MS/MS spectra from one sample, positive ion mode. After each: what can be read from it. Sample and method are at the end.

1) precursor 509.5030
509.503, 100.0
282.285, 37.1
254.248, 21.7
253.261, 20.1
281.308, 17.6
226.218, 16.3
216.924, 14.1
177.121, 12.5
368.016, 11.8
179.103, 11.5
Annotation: Ion formula probably C32H65N2O2+. A better scan would help confirm this. RT 575 s.

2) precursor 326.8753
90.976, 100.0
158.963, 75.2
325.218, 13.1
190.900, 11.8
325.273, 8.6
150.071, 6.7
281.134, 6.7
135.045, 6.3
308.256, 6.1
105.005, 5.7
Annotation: Likely inorganic or metal-containing ion. RT 575 s.

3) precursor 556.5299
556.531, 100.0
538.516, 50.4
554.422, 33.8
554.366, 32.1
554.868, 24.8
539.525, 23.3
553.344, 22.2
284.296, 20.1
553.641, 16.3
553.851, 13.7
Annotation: Ion formula probably C34H70NO4+. RT 579 s.

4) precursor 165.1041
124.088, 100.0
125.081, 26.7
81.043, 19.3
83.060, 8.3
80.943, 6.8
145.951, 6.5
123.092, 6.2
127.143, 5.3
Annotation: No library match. Formula: undetermined. Fragments with one fitting formula: 123.092 C7H11N2+. RT 579 s.

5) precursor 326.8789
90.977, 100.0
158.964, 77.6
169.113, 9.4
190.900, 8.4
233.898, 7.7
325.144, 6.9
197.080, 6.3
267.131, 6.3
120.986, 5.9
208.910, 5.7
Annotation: Reads as salt cluster ion (C2H6O6Cl2Na4K+). A better scan would help confirm this. RT 580 s.

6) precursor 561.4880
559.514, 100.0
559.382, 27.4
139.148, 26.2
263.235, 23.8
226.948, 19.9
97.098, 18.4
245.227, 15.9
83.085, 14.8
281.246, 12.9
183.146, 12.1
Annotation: Ion formula probably C34H66NaO4+. This ion alone may not settle the call. RT 581 s.

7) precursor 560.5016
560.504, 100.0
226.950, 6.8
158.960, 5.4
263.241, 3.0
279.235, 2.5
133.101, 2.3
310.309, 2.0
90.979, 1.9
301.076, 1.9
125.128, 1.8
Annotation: Ion formula probably C36H66NO3+. A better scan would help confirm this. RT 583 s.

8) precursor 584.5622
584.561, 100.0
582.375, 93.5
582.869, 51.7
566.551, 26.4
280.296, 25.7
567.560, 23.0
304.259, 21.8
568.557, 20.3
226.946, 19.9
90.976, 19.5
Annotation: Ion formula probably C36H74NO4+. RT 585 s.

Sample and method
Sample origin: Homo sapiens
Instrument: impact
Preparation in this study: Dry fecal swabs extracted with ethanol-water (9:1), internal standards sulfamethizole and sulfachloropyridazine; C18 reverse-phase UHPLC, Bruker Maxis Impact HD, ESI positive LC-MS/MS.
Sample metadata: material: feces; time: day 24; method: C18 reverse phase, ESI positive, Maxis Impact HD; extract: ethanol-water (9:1); clinical group: healthy
Data set: Malawi Legume Study
Tags: Stool, metabolomics
